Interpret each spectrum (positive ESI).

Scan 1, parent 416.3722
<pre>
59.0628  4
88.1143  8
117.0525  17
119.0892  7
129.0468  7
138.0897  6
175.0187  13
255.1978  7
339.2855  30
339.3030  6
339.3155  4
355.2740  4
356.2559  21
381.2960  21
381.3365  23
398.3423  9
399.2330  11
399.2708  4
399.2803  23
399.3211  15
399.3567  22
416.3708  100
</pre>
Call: Ion formula probably C24H50NO4+. Elutes at 3.4 min.

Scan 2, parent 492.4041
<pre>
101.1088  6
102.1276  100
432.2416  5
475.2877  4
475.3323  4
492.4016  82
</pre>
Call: Ion formula probably C30H54NO4+. A better scan would help confirm this. Elutes at 3.4 min.

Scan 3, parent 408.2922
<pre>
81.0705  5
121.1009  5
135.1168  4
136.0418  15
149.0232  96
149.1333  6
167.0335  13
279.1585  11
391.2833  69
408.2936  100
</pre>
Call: Ion formula probably C24H42NO2S+. Some main peaks are unassigned, so the spectrum may be mixed. Elutes at 3.4 min.

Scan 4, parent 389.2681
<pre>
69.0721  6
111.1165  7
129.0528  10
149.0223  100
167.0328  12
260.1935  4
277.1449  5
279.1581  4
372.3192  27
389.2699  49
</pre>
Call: Ranked ion formulas (unconfirmed): C24H37O4+ (score 0.57, explains 46%). If C24H37O4+: fragment formulas: 279.1581 C16H23O4+, 277.1449 C16H21O4+, 167.0328 C8H7O4+, 149.0223 C8H5O3+, 111.1165 C8H15+. Elutes at 3.6 min.

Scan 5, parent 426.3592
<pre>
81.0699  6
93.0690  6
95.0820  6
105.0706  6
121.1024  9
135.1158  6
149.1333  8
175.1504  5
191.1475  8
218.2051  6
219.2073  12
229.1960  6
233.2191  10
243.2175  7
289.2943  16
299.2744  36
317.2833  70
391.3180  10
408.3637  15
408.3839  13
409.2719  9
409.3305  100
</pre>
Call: Ranked ion formulas (unconfirmed): C25H48NO4+ (score 0.63, explains 54%). If C25H48NO4+: assigned ions: 409.3305 C25H45O4+, 391.3180 C25H43O3+, 317.2833 C22H37O+, 299.2744 C22H35+, 229.1960 C17H25+, 149.1333 C11H17+, 135.1158 C10H15+, 105.0706 C8H9+, 93.0690 C7H9+, 81.0699 C6H9+. Elutes at 3.6 min.

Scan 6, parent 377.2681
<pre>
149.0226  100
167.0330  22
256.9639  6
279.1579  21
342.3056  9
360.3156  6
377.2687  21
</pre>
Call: Likely formula C23H36O4 ([M+H]+, ion C23H37O4+). Likely class: Benzene and substituted derivatives. Elutes at 3.6 min.
Candidates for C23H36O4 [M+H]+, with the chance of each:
- 2-O-heptan-2-yl 1-O-octyl benzene-1,2-dicarboxylate, CCCCCCCCOC(=O)c1ccccc1C(=O)OC(C)CCCCC, p=21%
- CCCCCCCCOC(=O)c1ccccc1C(=O)OC(C)CCC(C)C, p=10%
- CCCCCCCCOC(=O)c1ccccc1C(=O)OC(C(C)C)C(C)C, p=5%
- 2-pentadecoxycarbonylbenzoic acid, CCCCCCCCCCCCCCCOC(=O)c1ccccc1C(=O)O, p=5%
- not listed, p=59%
Fragment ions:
- 149.0226: C8H5O3+
- 167.0330: C8H7O4+
- 279.1579: C16H23O4+ loss of C7H14
- 377.2687: C23H37O4+ precursor

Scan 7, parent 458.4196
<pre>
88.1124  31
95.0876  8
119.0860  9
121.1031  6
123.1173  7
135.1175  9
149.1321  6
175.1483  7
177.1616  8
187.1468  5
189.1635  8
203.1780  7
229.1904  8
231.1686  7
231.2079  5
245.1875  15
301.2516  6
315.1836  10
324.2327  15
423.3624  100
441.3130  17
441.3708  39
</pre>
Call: By mass alone: 149.1321 C11H17+, 135.1175 C10H15+, 123.1173 C9H15+, 119.0860 C9H11+, 88.1124 C5H14N+. Elutes at 3.7 min.

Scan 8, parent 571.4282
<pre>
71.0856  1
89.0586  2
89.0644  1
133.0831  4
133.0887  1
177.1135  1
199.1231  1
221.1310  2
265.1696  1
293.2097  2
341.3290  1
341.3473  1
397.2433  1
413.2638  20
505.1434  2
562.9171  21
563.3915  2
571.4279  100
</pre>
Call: By mass alone: 89.0586 C4H9O2+, 71.0856 C5H11+. Elutes at 3.7 min.

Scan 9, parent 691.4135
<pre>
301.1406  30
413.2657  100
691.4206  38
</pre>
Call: Ion formula probably C40H60NaO8+. A better scan would help confirm this. Elutes at 3.7 min.
Fragment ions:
- 301.1406: C16H22NaO4+
- 691.4206: C40H60NaO8+ precursor

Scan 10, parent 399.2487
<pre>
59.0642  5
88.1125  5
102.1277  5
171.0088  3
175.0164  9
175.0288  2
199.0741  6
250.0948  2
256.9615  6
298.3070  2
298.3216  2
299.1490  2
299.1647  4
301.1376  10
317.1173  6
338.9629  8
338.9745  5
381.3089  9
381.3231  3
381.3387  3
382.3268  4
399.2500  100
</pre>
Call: Ion formula probably C23H36NaO4+. Elutes at 3.7 min.

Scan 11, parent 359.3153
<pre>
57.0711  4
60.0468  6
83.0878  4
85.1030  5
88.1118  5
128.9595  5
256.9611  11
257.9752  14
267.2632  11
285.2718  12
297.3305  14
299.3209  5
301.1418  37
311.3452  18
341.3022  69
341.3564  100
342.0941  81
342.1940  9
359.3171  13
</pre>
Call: Ion formula probably C21H43O4+. Elutes at 3.7 min.

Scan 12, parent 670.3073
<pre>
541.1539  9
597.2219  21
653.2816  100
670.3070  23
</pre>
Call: Precursor loses NH3 to 653.2816. Ranked ion formulas (unconfirmed): C32H48NO14+ (score 0.64, explains 89%). Top candidate: [M+NH4]+ of C32H44O14. If C32H48NO14+: fragments: 653.2816 C32H45O14+, 597.2219 C28H37O14+, 541.1539 C24H29O14+. Elutes at 3.7 min.

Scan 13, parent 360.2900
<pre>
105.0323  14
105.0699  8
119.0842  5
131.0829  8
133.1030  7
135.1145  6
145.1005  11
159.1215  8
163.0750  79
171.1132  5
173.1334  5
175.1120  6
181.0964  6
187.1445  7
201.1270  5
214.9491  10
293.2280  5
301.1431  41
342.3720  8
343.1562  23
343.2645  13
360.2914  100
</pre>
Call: Precursor loses NH3 to 343.2645. By mass alone: 173.1334 C13H17+, 145.1005 C11H13+, 105.0699 C8H9+. Elutes at 3.8 min.

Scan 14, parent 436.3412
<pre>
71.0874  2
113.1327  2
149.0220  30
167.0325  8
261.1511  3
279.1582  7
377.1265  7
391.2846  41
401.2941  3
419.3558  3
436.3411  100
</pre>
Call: Ion formula probably C26H46NO4+. Another ion of the same compound would help confirm this. Elutes at 3.8 min.
Fragment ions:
- 113.1327: C8H17+
- 279.1582: C16H23O4+
- 391.2846: C24H39O4+ loss of C2H7N
- 436.3411: C26H46NO4+ precursor

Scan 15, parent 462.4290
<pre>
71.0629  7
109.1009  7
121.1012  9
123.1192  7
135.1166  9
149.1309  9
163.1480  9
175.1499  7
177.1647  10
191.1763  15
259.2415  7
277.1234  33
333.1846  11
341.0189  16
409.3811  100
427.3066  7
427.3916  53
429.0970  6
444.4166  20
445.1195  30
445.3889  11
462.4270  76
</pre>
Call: Likely formula C30H52O2 ([M+NH4]+, ion C30H56NO2+). Elutes at 3.9 min.
Candidates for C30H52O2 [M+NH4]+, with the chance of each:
- Dammarenediol II, CC(C)=CCCC(C)(O)C1CCC2(C)C1CCC1C3(C)CCC(O)C(C)(C)C3CCC12C, p=8%
- lupan-3beta,20-diol, CC(C)(O)C1CCC2(C)CCC3(C)C(CCC4C5(C)CCC(O)C(C)(C)C5CCC43C)C12, p=4%
- Hopane-3beta,22-diol, CC(C)(O)C1CCC2(C)C1CCC1(C)C2CCC2C3(C)CCC(O)C(C)(C)C3CCC21C, p=3%
- not listed, p=85%
Fragment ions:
- 109.1009: C8H13+
- 121.1012: C9H13+
- 135.1166: C10H15+
- 163.1480: C12H19+
- 177.1647: C13H21+
- 259.2415: C19H31+
- 409.3811: C30H49+ loss of 2 H2O + NH3
- 427.3916: C30H51O+ loss of H2O + NH3
- 462.4270: C30H56NO2+ precursor

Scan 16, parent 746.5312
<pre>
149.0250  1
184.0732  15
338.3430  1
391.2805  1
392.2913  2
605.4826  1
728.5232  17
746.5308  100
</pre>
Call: Probably PC 32:2;O, C40H76NO9P, as [M+H]+. Elutes at 4.0 min.
Fragment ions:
- 184.0732: C5H15NO4P+
- 338.3430: C22H44NO+
- 392.2913: C20H43NO4P+
- 728.5232: C40H75NO8P+ loss of H2O
- 746.5308: C40H77NO9P+ precursor

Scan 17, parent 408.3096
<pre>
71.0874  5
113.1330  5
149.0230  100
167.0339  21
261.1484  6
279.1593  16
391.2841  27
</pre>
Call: Likely formula C24H38O4 ([M+NH4]+, ion C24H42NO4+). Likely class: Benzene and substituted derivatives. Elutes at 4.0 min.
Candidates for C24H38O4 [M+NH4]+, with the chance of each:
- Bis(2-ethylhexyl) terephthalate, CCCCC(CC)COC(=O)c1ccc(C(=O)OCC(CC)CCCC)cc1, p=30%
- bis(2-ethylhexyl) benzene-1,3-dicarboxylate, CCCCC(CC)COC(=O)c1cccc(C(=O)OCC(CC)CCCC)c1, p=9%
- dioctyl benzene-1,4-dicarboxylate, CCCCCCCCOC(=O)c1ccc(C(=O)OCCCCCCCC)cc1, p=6%
- bis(6-methylheptyl) benzene-1,3-dicarboxylate, CC(C)CCCCCOC(=O)c1cccc(C(=O)OCCCCCC(C)C)c1, p=4%
- dioctyl benzene-1,3-dicarboxylate, CCCCCCCCOC(=O)c1cccc(C(=O)OCCCCCCCC)c1, p=4%
- not listed, p=47%
Fragment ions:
- 113.1330: C8H17+
- 149.0230: C8H5O3+
- 167.0339: C8H7O4+
- 279.1593: C16H23O4+
- 391.2841: C24H39O4+ loss of NH3

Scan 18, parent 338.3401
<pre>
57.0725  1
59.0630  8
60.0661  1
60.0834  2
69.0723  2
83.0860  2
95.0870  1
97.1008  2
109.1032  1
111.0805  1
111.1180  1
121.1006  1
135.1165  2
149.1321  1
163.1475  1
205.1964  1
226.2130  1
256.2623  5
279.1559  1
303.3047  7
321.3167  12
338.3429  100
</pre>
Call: Tentatively the lipid FA 22:1 amide (C22H43NO, [M+H]+). Elutes at 4.2 min.
Fragment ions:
- 83.0860: C6H11+
- 97.1008: C7H13+
- 111.0805: C7H11O+
- 121.1006: C9H13+
- 135.1165: C10H15+
- 149.1321: C11H17+
- 163.1475: C12H19+
- 256.2623: C16H34NO+ loss of C6H10
- 303.3047: C22H39+ loss of H2O + NH3
- 321.3167: C22H41O+ loss of NH3
- 338.3429: C22H44NO+ precursor

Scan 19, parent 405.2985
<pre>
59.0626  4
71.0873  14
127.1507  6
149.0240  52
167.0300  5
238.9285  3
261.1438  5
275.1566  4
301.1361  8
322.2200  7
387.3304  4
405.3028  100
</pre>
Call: Likely formula C25H40O4 ([M+H]+, ion C25H41O4+). Likely class: Benzene and substituted derivatives. Elutes at 4.3 min.
Fragment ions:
- 149.0240: C8H5O3+
- 405.3028: C25H41O4+ precursor

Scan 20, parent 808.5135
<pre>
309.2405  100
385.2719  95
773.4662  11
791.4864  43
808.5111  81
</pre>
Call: Ion formula probably C44H75NO10P+. Elutes at 4.4 min.
Fragment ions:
- 309.2405: C19H33O3+
- 791.4864: C44H72O10P+ loss of NH3
- 808.5111: C44H75NO10P+ precursor

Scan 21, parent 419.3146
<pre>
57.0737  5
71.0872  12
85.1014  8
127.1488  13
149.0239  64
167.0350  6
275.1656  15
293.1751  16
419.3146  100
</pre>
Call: Likely Diisononyl phthalate, CC(C)CCCCCCOC(=O)c1ccccc1C(=O)OCCCCCCC(C)C or a close isomer (C26H42O4, [M+H]+). Likely class: Benzene and substituted derivatives. Elutes at 4.5 min.
Candidates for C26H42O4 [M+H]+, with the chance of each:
- Diisononyl phthalate, CC(C)CCCCCCOC(=O)c1ccccc1C(=O)OCCCCCCC(C)C, p=76%
- Bis(3,5,5-trimethylhexyl) phthalate, CC(CCOC(=O)c1ccccc1C(=O)OCCC(C)CC(C)(C)C)CC(C)(C)C, p=8%
- not listed, p=16%
Fragment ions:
- 85.1014: C6H13+
- 127.1488: C9H19+
- 149.0239: C8H5O3+
- 167.0350: C8H7O4+
- 275.1656: C17H23O3+
- 293.1751: C17H25O4+
- 419.3146: C26H43O4+ precursor

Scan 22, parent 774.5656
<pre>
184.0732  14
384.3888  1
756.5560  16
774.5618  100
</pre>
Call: Tentatively the lipid PS O-36:2 (C42H80NO9P, [M+H]+). Elutes at 4.5 min.
Fragment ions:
- 184.0732: C5H15NO4P+
- 756.5560: C42H79NO8P+ loss of H2O
- 774.5618: C42H81NO9P+ precursor

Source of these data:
Source: Homo sapiens
Study design: Lipidomics of HuH-7_Lok liver cells with stable overexpression of NAFLD-associated genes (TM6SF2 wild type and E167K variant) or antisense knockdown, grown in delipidated serum medium and loaded with oleic acid. The design compares variant and wild-type overexpression with vector controls, and knockdown with scrambled controls.
Sample metadata: dose: 200 uM; strain: HuH-7_Lok; material: cells; medium: delipidated serum DMEM; method: positive mode QTOF; genotype: mock; treatment: BSA-oleic acid; time: 24 hours
Study: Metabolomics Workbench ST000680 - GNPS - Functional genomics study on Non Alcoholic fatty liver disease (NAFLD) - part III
